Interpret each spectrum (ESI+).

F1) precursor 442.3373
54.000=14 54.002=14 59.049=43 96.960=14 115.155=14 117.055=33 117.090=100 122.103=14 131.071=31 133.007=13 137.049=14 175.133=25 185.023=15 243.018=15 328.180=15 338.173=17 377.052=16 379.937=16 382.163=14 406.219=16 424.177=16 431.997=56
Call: [M+NH4]+ of C21H44O8; best candidate, uncertain: PPG (7), CC(O)COC(C)COC(C)COC(C)COC(C)COC(C)COC(C)CO. Retention 386 s.

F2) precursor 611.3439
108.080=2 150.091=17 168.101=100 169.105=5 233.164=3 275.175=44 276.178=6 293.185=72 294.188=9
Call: The ion is C33H47N4O7+. Class: Tetrapyrroles and derivatives. A better scan would help confirm this. Retention 405 s.
Peak formulas, by exact mass: 150.091 C9H12NO+; 168.101 C9H14NO2+; 275.175 C16H23N2O2+; 293.185 C16H25N2O3+

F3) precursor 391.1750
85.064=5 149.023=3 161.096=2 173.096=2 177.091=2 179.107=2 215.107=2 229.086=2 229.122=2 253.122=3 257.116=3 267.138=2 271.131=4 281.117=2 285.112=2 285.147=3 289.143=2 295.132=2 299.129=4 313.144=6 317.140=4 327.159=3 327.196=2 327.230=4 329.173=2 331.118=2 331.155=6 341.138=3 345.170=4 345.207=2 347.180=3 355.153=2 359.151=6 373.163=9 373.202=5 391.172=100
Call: C21H27O7+; most likely C21H26O7 as [M+H]+. No structure assigned. Retention 402 s.
Peak formulas, by exact mass: 85.064 C5H9O+; 149.023 C8H5O3+; 161.096 C11H13O+; 173.096 C12H13O+; 177.091 C11H13O2+; 179.107 C11H15O2+; 215.107 C14H15O2+; 229.122 C15H17O2+; 253.122 C17H17O2+; 257.116 C16H17O3+; 271.131 C17H19O3+; 285.147 C18H21O3+; 289.143 C17H21O4+; 295.132 C19H19O3+ (loss of C2H8O4); 329.173 C20H25O4+ (loss of CH2O3); 341.138 C20H21O5+ (loss of CH6O2); 355.153 C21H23O5+ (loss of 2 H2O); 373.163 C21H25O6+ (loss of H2O); 391.172 precursor

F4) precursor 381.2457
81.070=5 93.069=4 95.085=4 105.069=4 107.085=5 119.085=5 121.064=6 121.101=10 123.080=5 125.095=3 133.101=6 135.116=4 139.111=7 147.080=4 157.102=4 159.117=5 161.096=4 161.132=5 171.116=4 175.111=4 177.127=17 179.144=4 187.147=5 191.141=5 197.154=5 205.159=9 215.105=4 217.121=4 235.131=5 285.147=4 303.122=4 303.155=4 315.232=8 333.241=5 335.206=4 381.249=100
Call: Neutral losses: CH4S to 333.241. By mass alone: 171.116 C13H15+, 161.132 C12H17+, 159.117 C12H15+, 139.111 C9H15O+, 135.116 C10H15+, 133.101 C10H13+, 123.080 C8H11O+, 121.101 C9H13+, 121.064 C8H9O+, 119.085 C9H11+, 107.085 C8H11+, 105.069 C8H9+, 95.085 C7H11+, 93.069 C7H9+, 81.070 C6H9+. No confident formula. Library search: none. Retention 423 s.

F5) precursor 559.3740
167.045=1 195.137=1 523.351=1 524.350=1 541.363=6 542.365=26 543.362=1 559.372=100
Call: Best ion formula, uncertain: C32H51N2O6+. A better scan would help confirm this. Retention 413 s.

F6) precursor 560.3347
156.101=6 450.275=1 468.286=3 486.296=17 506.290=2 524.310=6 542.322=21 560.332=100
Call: Neutral losses: H2O to 542.322. Formula candidates: C28H51NO8P+ (92% of fragment height); C33H47NNaO5+ (92% of fragment height). The first would be C28H50NO8P as [M+H]+. Under C28H51NO8P+: fragment formulas: 542.322 C28H49NO7P+, 524.310 C28H47NO6P+, 486.296 C25H45NO6P+, 468.286 C25H43NO5P+, 156.101 C8H14NO2+. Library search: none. Retention 407 s.

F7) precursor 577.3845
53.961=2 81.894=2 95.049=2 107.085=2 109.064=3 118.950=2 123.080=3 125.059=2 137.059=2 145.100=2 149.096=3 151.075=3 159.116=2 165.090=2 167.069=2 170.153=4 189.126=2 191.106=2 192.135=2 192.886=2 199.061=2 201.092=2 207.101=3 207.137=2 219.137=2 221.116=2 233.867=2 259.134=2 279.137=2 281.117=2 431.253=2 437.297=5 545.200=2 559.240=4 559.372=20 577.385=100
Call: Best ion formula, uncertain: C32H53N2O7+. A better scan would help confirm this. Retention 413 s.
Peak formulas, by exact mass: 95.049 C6H7O+; 107.085 C8H11+; 109.064 C7H9O+; 123.080 C8H11O+; 125.059 C7H9O2+; 137.059 C8H9O2+; 145.100 C11H13+; 149.096 C10H13O+; 151.075 C9H11O2+; 159.116 C12H15+; 165.090 C10H13O2+; 167.069 C9H11O3+; 170.153 C10H20NO+; 189.126 C13H17O+; 191.106 C12H15O2+; 207.101 C12H15O3+; 207.137 C13H19O2+; 219.137 C14H19O2+; 221.116 C13H17O3+; 279.137 C19H19O2+; 281.117 C18H17O3+; 431.253 C24H35N2O5+; 559.372 C32H51N2O6+ (loss of H2O); 577.385 precursor

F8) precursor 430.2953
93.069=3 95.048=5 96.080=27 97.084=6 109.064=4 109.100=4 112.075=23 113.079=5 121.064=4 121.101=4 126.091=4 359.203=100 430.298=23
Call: The ion is C26H40NO4+. A better scan would help confirm this. Much of the strong signal is not assigned to this ion. Retention 424 s.

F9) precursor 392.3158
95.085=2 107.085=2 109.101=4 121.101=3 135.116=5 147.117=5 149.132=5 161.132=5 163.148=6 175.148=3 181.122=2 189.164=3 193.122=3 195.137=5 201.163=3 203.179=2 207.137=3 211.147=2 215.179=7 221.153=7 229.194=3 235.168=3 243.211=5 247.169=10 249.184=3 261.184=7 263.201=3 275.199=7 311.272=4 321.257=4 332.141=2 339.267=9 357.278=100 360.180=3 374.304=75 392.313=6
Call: [M+H]+ of C24H41NO3; a weak lead is CC(CCC(=O)O)C1CCC2C3C(O)CC4CC(N)CCC4(C)C3CCC12C or something close to it. Class: Steroids and steroid derivatives. Retention 405 s.
Peak formulas, by exact mass: 109.101 C8H13+; 135.116 C10H15+; 147.117 C11H15+; 149.132 C11H17+; 161.132 C12H17+; 163.148 C12H19+; 195.137 C12H19O2+; 215.179 C16H23+; 221.153 C14H21O2+; 243.211 C18H27+; 247.169 C16H23O2+; 261.184 C17H25O2+; 275.199 C18H27O2+; 321.257 C24H33+ (loss of H9NO3); 339.267 C24H35O+ (loss of 2 H2O + NH3); 357.278 C24H37O2+ (loss of H2O + NH3); 374.304 C24H40NO2+ (loss of H2O); 392.313 precursor
Ranked candidates for C24H41NO3 [M+H]+: 0.11 CC(CCC(=O)O)C1CCC2C3C(O)CC4CC(N)CCC4(C)C3CCC12C; 0.08 CC(CCC(=O)O)C1CCC2C3CCC4CC(N)CCC4(C)C3CC(O)C12C; 0.81 other

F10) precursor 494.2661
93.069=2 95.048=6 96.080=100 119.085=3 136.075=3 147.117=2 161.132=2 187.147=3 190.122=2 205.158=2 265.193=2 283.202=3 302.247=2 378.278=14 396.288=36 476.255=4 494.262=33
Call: Neutral losses: H3PO4 to 396.288. By mass alone: 96.080 C6H10N+, 95.048 C6H7O+. No confident formula. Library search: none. Retention 409 s.

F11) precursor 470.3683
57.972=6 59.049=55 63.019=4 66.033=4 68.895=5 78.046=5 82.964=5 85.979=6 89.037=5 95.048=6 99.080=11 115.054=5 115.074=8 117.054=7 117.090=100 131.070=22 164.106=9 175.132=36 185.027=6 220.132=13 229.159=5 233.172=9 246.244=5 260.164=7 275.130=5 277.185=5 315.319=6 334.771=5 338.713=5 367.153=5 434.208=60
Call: C23H52NO8+; most likely C23H48O8 as [M+NH4]+. No structure assigned. A better scan would help confirm this. Retention 390 s.
Peak formulas, by exact mass: 59.049 C3H7O+; 95.048 C6H7O+; 99.080 C6H11O+; 115.054 C9H7+; 115.074 C6H11O2+; 117.054 C5H9O3+; 117.090 C6H13O2+; 131.070 C6H11O3+; 164.106 C10H14NO+; 175.132 C9H19O3+; 220.132 C13H18NO2+; 229.159 C16H21O+
Ranked candidates for C23H48O8 [M+NH4]+: 0.21 CCOC(C)COC(C)COC(C)COC(C)COC(C)COC(C)COC(C)CO; 0.20 CCOCC(C)OCC(C)OCC(C)OCC(C)OCC(C)OCC(C)OCC(C)O; 0.59 other

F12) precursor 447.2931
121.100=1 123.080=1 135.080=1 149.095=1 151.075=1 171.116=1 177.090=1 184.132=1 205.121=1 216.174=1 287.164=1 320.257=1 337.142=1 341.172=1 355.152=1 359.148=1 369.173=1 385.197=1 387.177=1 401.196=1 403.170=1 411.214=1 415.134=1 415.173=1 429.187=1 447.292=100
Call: The ion is C21H44NaO8+. This ion alone may not settle the call. Retention 398 s.

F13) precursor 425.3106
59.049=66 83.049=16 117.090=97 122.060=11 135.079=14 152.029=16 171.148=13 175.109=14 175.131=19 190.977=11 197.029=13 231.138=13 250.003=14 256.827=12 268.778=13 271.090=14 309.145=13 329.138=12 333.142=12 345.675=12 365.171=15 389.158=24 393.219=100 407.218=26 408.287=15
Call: Best ion formula, uncertain: C21H45O8+. Retention 388 s.

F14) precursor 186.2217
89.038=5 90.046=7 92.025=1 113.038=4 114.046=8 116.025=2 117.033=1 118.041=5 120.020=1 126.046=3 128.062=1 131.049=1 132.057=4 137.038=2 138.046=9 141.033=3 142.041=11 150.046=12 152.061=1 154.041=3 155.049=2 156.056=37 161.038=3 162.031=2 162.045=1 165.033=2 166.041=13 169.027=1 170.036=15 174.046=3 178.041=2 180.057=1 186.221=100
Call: No confident formula. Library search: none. Retention 401 s.

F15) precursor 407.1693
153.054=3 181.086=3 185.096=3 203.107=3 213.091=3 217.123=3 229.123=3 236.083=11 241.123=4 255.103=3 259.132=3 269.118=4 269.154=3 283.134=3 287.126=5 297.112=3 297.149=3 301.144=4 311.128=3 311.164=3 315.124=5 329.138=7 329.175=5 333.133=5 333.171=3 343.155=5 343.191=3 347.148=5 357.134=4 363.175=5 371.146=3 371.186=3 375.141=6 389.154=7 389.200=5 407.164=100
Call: Probably not a sample metabolite as such: calcium adduct ion, CaC16H30N3O5Na+. Retention 402 s.

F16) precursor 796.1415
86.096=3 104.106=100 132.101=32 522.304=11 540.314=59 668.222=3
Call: By mass alone: 132.101 C6H14NO2+, 104.106 C5H14NO+. No confident formula. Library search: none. Retention 418 s.

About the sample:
Source given for the study: environmental samples
Mass spectrometer: LTQ Orbitrap Elite
Latitude and longitude as deposited: 32.54 N, 117.13 W
Extract: PPL solid-phase extraction
Method: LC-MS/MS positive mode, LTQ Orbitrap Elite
Site: Border Field
Setting: surf zone
Material: seawater or river water
Data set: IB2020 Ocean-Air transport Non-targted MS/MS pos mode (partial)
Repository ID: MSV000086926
